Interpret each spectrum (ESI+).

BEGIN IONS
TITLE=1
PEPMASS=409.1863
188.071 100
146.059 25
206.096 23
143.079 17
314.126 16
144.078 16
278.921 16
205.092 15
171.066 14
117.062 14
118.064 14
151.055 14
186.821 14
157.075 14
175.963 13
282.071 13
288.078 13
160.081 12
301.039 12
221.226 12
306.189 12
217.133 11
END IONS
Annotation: C22H25N4O4+; most likely C22H24N4O4 as [M+H]+. No structure assigned. It comes off at 125 s.
Peak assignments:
- 118.064 C8H8N+
- 146.059 C9H8NO+
- 151.055 C12H7+
- 157.075 C10H9N2+
- 188.071 C11H10NO2+
- 205.092 C6H13N4O4+
- 206.096 C15H12N+
- 217.133 C13H17N2O+
- 288.078 C19H12O3+•
- 314.126 C17H18N2O4+•

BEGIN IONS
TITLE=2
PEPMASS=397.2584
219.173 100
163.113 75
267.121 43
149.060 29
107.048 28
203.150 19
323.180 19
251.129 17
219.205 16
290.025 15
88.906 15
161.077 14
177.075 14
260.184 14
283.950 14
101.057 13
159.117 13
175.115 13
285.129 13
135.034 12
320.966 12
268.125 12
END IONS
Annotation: C22H37O6+; most likely C22H36O6 as [M+H]+. No structure assigned. It comes off at 347 s.
Possible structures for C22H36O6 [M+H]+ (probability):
- CC(C)(C)c1cc(CCC(=O)OCC(CO)(CO)CO)cc(C(C)(C)C)c1O (45%)
- CC(C)(C)c1cc(CCC(=O)C(O)C(CO)(CO)CO)cc(C(C)(C)C)c1O (8%)
- other (47%)
Peak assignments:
- 107.048 C7H7O+
- 149.060 C9H9O2+
- 159.117 C12H15+
- 163.113 C11H15O+
- 177.075 C7H13O5+
- 219.173 C15H23O+
- 251.129 C14H19O4+
- 267.121 C14H19O5+

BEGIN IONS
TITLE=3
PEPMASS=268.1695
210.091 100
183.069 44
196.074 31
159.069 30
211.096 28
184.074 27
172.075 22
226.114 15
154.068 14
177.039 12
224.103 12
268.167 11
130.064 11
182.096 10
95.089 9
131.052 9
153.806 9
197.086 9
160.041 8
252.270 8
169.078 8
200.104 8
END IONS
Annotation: C18H22NO+; most likely C18H21NO as [M+H]+. No structure assigned. It comes off at 353 s.
Possible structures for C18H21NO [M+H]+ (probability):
- CCCC(C)=C1CC1c1[nH]c2ccccc2c(=O)c1C (9%)
- CCCCC=C1CC1c1[nH]c2ccccc2c(=O)c1C (5%)
- 7-(3-methylpentan-2-yl)-5H-chromeno[2,3-b]pyridine, CCC(C)C(C)c1ccc2c(c1)Cc1cccnc1O2 (4%)
- other (82%)
Peak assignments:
- 159.069 C10H9NO+•
- 172.075 C11H10NO+ loss of C7H12
- 182.096 C13H12N+ loss of C5H10O
- 183.069 C12H9NO+•
- 196.074 C13H10NO+ loss of C5H12
- 210.091 C14H12NO+ loss of C4H10
- 268.167 C18H22NO+ (precursor)

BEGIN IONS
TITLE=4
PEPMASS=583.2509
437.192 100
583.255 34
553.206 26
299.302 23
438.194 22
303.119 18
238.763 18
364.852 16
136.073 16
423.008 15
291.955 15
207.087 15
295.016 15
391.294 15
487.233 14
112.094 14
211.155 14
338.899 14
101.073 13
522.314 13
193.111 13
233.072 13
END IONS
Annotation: Ion formula probably C30H40NaO10+. Some main peaks are unassigned, so the spectrum may be mixed. It comes off at 357 s.

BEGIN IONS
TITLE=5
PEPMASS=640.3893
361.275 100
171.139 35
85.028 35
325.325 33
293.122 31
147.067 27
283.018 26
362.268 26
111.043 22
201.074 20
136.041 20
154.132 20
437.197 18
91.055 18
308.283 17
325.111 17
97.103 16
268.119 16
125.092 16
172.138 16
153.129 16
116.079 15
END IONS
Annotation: Fragments with one fitting formula: 171.139 C10H19O2+, 91.055 C7H7+. Possible markers: 91.055 (benzyl or tropylium). It comes off at 375 s.

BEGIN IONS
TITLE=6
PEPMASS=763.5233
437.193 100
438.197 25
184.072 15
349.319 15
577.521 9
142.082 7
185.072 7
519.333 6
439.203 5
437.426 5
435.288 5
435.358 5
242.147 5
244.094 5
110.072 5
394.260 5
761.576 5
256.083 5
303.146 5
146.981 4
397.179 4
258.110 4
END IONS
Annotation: Tentatively the lipid PS 33:2 (C39H72NO10P, [M+NH4]+). It comes off at 397 s.
Peak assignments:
- 184.072 C5H15NO4P+
- 244.094 C7H19NO6P+
- 256.083 C11H14NO6+
- 258.110 C8H21NO6P+
- 303.146 C13H24N2O4P+
- 349.319 C22H41N2O+
- 394.260 C22H36NO5+
- 435.288 C22H44O6P+
- 437.193 C19H34O9P+

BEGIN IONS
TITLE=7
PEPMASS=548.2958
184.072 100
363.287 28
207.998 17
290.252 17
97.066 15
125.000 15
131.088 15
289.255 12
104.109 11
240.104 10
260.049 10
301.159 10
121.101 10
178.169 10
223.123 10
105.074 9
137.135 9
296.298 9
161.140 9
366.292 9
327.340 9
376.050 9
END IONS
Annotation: Fragments with one fitting formula: 161.140 C6H17N4O+, 121.101 C9H13+. It comes off at 397 s.

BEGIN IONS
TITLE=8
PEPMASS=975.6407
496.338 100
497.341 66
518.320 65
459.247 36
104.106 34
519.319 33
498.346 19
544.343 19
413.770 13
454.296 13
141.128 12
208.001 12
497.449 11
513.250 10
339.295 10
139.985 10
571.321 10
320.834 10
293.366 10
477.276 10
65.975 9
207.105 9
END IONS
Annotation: Fragments with one fitting formula: 141.128 C9H17O+, 104.106 C5H14NO+. Possible markers: 104.106 (choline). It comes off at 405 s.

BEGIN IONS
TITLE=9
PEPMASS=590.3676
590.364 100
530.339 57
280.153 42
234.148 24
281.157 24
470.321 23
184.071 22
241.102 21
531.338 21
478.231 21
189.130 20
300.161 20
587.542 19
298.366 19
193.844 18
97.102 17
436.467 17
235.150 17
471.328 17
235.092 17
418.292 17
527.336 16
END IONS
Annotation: Fragments with one fitting formula: 97.102 C7H13+. It comes off at 524 s.

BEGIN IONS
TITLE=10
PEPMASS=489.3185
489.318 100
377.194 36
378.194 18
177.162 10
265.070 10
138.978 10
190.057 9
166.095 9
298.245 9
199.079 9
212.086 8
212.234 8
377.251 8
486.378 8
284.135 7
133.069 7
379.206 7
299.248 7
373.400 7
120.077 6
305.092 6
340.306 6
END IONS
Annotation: Ion formula probably C27H46NaO6+. It comes off at 556 s.

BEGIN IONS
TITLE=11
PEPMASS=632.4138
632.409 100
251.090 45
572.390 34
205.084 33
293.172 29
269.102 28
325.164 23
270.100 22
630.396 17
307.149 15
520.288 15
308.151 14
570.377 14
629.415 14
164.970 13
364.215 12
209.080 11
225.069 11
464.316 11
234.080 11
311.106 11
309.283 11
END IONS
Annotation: Precursor loses C2H4O2 to 572.390. It comes off at 562 s.

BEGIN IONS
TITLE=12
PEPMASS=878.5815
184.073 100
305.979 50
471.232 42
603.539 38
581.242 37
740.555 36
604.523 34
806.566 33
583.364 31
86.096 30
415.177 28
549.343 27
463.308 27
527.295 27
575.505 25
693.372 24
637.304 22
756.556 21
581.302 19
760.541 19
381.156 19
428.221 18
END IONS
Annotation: Fragments with one fitting formula: 86.096 C5H12N+. It comes off at 566 s.

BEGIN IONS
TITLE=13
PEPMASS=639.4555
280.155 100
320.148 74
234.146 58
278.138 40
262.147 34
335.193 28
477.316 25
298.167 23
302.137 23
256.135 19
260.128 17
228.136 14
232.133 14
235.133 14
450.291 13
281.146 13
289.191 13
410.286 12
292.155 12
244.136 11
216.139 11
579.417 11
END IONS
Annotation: Tentative formulas, best first: C35H63N2O8+ (score 0.16, explains 92%). It comes off at 574 s.

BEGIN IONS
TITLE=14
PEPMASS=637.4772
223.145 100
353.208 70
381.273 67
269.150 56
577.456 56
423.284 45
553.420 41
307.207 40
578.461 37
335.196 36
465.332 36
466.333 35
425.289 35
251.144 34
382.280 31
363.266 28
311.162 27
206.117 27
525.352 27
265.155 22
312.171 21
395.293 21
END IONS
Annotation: Precursor loses C2H4O2 to 577.456. Tentative formulas, best first: C36H65N2O7+ (score 0.25, explains 95%). It comes off at 594 s.

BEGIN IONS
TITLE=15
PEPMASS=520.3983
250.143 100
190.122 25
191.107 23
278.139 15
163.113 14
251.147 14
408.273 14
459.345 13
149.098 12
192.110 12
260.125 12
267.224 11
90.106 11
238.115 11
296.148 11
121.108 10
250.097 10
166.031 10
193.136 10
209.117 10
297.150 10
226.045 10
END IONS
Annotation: Ion formula probably C31H54NO5+. It comes off at 607 s.
Peak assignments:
- 190.122 C12H16NO+
- 191.107 C12H15O2+
- 209.117 C12H17O3+
- 250.143 C14H20NO3+
- 278.139 C15H20NO4+
- 296.148 C15H22NO5+
- 408.273 C23H38NO5+
- 459.345 C29H47O4+ loss of C2H7NO

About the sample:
Source: Homo sapiens
MS platform: maXis
Preparation in this study: Sputum thawed, extracted with ethyl acetate/methanol or ethanol, diluted in methanol with ampicillin standard; UPLC Kinetex C18 column, 0.1% formic acid water/acetonitrile gradient, Bruker maXis impact qTOF.
Material: sputum
Method: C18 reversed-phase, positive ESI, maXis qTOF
Title: Cross Sectional CF Sputum Samples
Tags: cystic fibrosis, sputum
Accession: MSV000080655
